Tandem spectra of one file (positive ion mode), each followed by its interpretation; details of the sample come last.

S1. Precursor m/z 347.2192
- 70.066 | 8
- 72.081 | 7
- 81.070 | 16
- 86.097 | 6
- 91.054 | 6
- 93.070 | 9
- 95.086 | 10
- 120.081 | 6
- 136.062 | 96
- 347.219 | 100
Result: The ion is C19H32NaO4+. This ion alone may not settle the call. tR 2.3 min.

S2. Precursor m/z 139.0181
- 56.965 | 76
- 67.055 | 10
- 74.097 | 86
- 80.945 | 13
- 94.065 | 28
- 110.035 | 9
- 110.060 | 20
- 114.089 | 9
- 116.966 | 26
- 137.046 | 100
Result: Likely inorganic or metal-containing ion. A better scan would help confirm this. tR 2.3 min.

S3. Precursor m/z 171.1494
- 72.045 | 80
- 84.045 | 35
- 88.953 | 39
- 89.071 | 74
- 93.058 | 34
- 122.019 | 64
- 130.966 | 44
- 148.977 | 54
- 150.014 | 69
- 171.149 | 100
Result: Ion formula probably C9H19N2O+. A better scan would help confirm this. tR 2.3 min.

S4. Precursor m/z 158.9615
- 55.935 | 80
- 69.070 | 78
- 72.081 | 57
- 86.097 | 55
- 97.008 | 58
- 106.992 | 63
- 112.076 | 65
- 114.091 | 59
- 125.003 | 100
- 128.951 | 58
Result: Likely iron adduct ion: FeC3H5NO3+. A better scan would help confirm this. tR 2.3 min.

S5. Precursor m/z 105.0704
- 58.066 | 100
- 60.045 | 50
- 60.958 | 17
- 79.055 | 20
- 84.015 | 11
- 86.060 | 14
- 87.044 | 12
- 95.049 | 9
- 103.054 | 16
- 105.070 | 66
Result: Small ions: 103.054 C8H7+, 79.055 C6H7+. tR 2.3 min.

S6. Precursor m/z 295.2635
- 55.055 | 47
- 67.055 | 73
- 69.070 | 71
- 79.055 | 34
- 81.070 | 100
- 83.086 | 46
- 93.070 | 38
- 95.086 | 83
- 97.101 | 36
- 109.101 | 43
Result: Tentatively the lipid FA 18:1;O methyl ester (C19H36O3, [M+H-H2O]+). tR 2.3 min.
Peaks: m/z 55.055 C4H7+ | m/z 67.055 C5H7+ | m/z 69.070 C5H9+ | m/z 79.055 C6H7+ | m/z 81.070 C6H9+ | m/z 83.086 C6H11+ | m/z 93.070 C7H9+ | m/z 95.086 C7H11+ | m/z 97.101 C7H13+ | m/z 109.101 C8H13+

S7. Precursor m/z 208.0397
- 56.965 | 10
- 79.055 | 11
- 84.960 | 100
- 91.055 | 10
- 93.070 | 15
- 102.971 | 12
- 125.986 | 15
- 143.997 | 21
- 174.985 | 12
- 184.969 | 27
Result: Likely inorganic or metal-containing ion. A better scan would help confirm this. tR 2.3 min.

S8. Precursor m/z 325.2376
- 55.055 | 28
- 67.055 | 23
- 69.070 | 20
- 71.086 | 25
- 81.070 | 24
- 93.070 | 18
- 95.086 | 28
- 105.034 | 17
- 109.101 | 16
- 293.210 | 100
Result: Tentatively the lipid FA 18:3;O2 methyl ester (C19H32O4, [M+H]+). tR 2.3 min.
Peaks: m/z 55.055 C4H7+ | m/z 67.055 C5H7+ | m/z 69.070 C5H9+ | m/z 71.086 C5H11+ | m/z 81.070 C6H9+ | m/z 93.070 C7H9+ | m/z 95.086 C7H11+ | m/z 105.034 C7H5O+ | m/z 109.101 C8H13+ | m/z 293.210 C18H29O3+ (CH4O lost)

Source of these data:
Instrument: Q Exactive Plus
Sample: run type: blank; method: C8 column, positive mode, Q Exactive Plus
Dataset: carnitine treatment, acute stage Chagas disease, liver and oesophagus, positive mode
